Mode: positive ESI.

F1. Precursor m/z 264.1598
144.0657 [15] <C6H10NO3+>
150.1278 [6] <C10H16N+>
160.1121 [14] <C11H14N+>
162.0915 [6] <C10H12NO+>
174.1272 [6] <C12H16N+>
176.1066 [9] <C11H14NO+>
178.0870 [6] <C10H12NO2+>
190.0866 [7] <C11H12NO2+>
190.1226 [11] <C12H16NO+>
200.1071 [10] <C13H14NO+>
202.1228 [12] <C13H16NO+>
204.1022 [9] <C12H14NO2+>
204.1382 [12] <C13H18NO+>
218.1177 [26] <C13H16NO2+>
218.1532 [10] <C14H20NO+>
220.1323 [15]
222.1116 [6]
228.1028 [10]
228.1386 [6] <C15H18NO+>
246.1128 [90]
246.1501 [30] <C15H20NO2+>
264.1597 [999] <precursor>
ID: Composition C15H22NO3+; not identified further. Confidence 0.95. Elutes at 0.7 min.

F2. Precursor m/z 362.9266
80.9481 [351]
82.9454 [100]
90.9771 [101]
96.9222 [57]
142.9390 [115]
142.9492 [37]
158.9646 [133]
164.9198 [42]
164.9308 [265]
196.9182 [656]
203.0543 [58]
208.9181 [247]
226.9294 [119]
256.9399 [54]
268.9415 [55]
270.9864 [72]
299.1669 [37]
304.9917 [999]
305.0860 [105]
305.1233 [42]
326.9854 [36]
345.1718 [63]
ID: Likely inorganic or metal-containing ion. Confidence 0.80. Elutes at 0.6 min.

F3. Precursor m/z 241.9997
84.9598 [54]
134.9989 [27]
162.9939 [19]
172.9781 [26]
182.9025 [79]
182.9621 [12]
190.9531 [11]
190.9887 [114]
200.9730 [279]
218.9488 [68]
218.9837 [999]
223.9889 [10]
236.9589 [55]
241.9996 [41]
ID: Likely inorganic or metal-containing ion. Confidence 0.80. Elutes at 0.6 min.

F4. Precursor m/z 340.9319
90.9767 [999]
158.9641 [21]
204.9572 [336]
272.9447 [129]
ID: Likely inorganic or metal-containing ion. Confidence 0.80. Elutes at 0.6 min.

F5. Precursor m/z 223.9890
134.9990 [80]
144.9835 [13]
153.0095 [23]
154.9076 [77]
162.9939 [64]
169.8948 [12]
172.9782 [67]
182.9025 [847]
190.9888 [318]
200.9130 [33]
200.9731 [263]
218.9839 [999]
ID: Likely inorganic or metal-containing ion. Confidence 0.80. Elutes at 0.6 min.

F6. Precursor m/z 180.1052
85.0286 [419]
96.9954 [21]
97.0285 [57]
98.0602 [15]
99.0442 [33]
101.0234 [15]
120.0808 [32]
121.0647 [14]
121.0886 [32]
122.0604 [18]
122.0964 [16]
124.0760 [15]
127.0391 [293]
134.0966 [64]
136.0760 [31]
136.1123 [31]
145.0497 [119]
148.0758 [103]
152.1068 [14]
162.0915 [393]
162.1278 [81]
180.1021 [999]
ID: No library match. No formula scored well. Elutes at 0.6 min.

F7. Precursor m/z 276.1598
138.0550 [19] <C7H8NO2+>
146.0965 [5] <C10H12N+>
160.1117 [5] <C11H14N+>
176.1436 [6] <C12H18N+>
202.1228 [6] <C13H16NO+>
212.1436 [7] <C15H18N+>
214.1593 [7] <C15H20N+>
216.1024 [7] <C13H14NO2+>
216.1381 [10] <C14H18NO+>
230.1171 [12] <C14H16NO2+>
230.1539 [11] <C15H20NO+>
232.1319 [10]
232.1678 [6]
240.1395 [5]
258.1142 [13]
258.1505 [37]
258.1864 [7]
259.1110 [5]
276.1610 [999] <precursor>
ID: Composition C16H22NO3+; not identified further. Confidence 1.00. Elutes at 0.7 min.
Candidates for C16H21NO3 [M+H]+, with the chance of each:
- O=C1CC2=C(CCCN3CCC4=CCC(O)CC423)CO1: 0.11
- Annotine, CC12CC34C5CCCN3CC=CC4(O)C1CC5OC2=O: 0.07
- Annotinine, CC1CC23C4CCCN2CC2OC2C13C1CC4OC1=O: 0.05
- none of these: 0.77

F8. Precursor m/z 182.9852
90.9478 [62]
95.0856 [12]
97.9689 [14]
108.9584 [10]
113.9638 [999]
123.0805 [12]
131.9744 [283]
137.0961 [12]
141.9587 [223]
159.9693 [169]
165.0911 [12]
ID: Likely inorganic or metal-containing ion. Confidence 0.80. Elutes at 0.5 min.

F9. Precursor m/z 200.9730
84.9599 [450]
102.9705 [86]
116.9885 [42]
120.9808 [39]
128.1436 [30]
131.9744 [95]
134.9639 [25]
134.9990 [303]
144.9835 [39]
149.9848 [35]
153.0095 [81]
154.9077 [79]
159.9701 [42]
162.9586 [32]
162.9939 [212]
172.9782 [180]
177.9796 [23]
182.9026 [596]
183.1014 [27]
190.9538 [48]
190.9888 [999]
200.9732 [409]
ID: Probably not a sample metabolite as such: calcium adduct ion, CaC8H3NO3+. Confidence 0.93. Elutes at 0.6 min.

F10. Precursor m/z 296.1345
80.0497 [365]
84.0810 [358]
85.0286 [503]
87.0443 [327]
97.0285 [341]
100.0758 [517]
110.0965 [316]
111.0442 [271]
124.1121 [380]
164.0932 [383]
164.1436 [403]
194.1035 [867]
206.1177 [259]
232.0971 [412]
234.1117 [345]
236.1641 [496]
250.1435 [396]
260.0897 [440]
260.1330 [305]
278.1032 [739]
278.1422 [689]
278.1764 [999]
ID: Composition C11H22NO8+; not identified further. This scan alone may not settle the call. Elutes at 0.6 min.

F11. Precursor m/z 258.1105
82.0654 [104] <C5H8N+>
84.0809 [183] <C5H10N+>
86.0965 [123] <C5H12N+>
98.0601 [178] <C5H8NO+>
100.0759 [161] <C5H10NO+>
104.1070 [785] <C5H14NO+>
110.0601 [90] <C6H8NO+>
112.0757 [103] <C6H10NO+>
124.0508 [179]
124.0757 [98] <C7H10NO+>
136.0757 [91] <C8H10NO+>
142.0611 [292]
142.0862 [91] <C7H12NO2+>
197.1298 [99]
198.1091 [141]
198.1263 [96]
198.1488 [190]
212.1425 [109]
222.1482 [172]
240.1369 [258]
240.1574 [512]
258.1134 [999] <precursor>
ID: Composition C8H21NO6P+; not identified further. Likely class: Glycerophospholipids. This scan alone may not settle the call. Confidence 0.96. Elutes at 0.6 min.

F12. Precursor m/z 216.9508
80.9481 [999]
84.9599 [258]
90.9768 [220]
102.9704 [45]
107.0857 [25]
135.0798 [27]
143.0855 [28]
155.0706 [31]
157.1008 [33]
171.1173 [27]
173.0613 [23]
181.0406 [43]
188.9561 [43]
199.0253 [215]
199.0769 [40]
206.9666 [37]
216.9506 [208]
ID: Likely inorganic or metal-containing ion. Confidence 0.80. Elutes at 0.6 min.

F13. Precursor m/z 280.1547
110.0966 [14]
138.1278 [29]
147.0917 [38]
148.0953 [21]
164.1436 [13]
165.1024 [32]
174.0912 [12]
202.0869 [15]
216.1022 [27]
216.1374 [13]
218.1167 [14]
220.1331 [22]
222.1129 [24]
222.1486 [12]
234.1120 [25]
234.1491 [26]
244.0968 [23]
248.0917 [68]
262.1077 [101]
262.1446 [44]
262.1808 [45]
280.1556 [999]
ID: Composition C15H22NO4+; not identified further. This scan alone may not settle the call. Elutes at 0.7 min.

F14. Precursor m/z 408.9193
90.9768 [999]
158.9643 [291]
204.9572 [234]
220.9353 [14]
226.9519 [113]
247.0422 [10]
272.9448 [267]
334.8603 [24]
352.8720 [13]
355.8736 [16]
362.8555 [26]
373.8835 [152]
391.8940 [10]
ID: Likely inorganic or metal-containing ion. Confidence 0.80. Elutes at 0.6 min.

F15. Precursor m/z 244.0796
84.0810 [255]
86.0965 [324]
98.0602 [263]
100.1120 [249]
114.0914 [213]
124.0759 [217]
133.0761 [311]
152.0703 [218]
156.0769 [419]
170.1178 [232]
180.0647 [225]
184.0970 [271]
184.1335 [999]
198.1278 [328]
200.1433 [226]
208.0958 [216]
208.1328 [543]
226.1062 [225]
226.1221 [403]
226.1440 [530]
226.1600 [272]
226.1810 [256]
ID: Best ion formula, uncertain: C8H15NNaO6+. This scan alone may not settle the call. Elutes at 0.7 min.

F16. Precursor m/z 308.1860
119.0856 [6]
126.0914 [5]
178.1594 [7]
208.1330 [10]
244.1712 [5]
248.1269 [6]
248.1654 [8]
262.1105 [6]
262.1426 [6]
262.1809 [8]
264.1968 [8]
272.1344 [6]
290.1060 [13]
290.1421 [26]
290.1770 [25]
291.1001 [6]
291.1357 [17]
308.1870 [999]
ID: Best ion formula, uncertain: C17H26NO4+. This scan alone may not settle the call. Elutes at 0.7 min.

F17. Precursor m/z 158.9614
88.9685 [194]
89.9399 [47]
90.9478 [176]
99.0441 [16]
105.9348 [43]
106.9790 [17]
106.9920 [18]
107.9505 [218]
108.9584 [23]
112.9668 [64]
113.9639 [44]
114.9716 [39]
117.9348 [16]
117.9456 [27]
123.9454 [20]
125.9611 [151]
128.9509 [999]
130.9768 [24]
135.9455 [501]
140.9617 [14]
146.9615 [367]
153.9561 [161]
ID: Likely inorganic or metal-containing ion. Confidence 0.80. Elutes at 0.5 min.

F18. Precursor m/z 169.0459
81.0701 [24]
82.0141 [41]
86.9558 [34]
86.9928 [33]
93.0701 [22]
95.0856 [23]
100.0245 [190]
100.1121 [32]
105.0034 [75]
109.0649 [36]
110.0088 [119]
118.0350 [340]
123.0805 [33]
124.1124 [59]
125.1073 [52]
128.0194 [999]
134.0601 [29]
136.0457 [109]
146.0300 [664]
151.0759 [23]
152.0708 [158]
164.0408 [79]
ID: Probably not a sample metabolite as such: magnesium adduct ion, MgC5H9N2O3+. This scan alone may not settle the call. Confidence 0.91. Elutes at 0.6 min.

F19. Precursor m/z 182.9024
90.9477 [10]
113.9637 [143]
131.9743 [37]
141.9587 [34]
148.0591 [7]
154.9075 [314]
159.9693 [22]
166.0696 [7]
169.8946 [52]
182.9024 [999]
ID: Likely inorganic or metal-containing ion. Confidence 0.80. Elutes at 0.6 min.

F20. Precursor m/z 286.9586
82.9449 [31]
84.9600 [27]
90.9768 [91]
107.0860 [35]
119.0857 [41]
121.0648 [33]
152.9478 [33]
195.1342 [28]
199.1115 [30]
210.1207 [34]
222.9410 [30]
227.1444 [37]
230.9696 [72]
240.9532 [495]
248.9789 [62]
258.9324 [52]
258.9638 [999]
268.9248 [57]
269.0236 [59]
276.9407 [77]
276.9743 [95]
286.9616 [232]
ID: Likely inorganic or metal-containing ion. Confidence 0.80. Elutes at 0.6 min.

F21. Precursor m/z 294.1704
96.0808 [12] <C6H10N+>
124.1120 [7] <C8H14N+>
194.1178 [8] <C11H16NO2+>
208.1335 [6] <C12H18NO2+>
216.1023 [6] <C13H14NO2+>
220.1332 [7] <C13H18NO2+>
230.1182 [13] <C14H16NO2+>
230.1542 [11] <C15H20NO+>
232.1328 [10] <C14H18NO2+>
234.1125 [8] <C13H16NO3+>
234.1487 [19] <C14H20NO2+>
248.1259 [9]
248.1653 [15] <C15H22NO2+>
250.1815 [6]
258.1128 [27]
258.1495 [6] <C16H20NO2+>
262.1266 [6]
276.1239 [43]
276.1601 [29] <C16H22NO3+>
276.1964 [14]
277.1192 [8]
294.1706 [999] <precursor>
ID: Composition C16H24NO4+; not identified further. This scan alone may not settle the call. Confidence 0.97. Elutes at 0.7 min.

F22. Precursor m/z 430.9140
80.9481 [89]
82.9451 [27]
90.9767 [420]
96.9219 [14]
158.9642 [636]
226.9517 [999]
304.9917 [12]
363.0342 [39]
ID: Likely inorganic or metal-containing ion. Confidence 0.80. Elutes at 0.6 min.

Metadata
Source given for the study: environmental samples
Instrument: Q Exactive
Study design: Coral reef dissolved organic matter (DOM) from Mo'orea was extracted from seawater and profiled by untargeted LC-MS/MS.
Material: seawater DOM (PPL extract)
Method: Q Exactive LC-MS/MS, PPL extract
Setting: coral reef, Mo'orea
Data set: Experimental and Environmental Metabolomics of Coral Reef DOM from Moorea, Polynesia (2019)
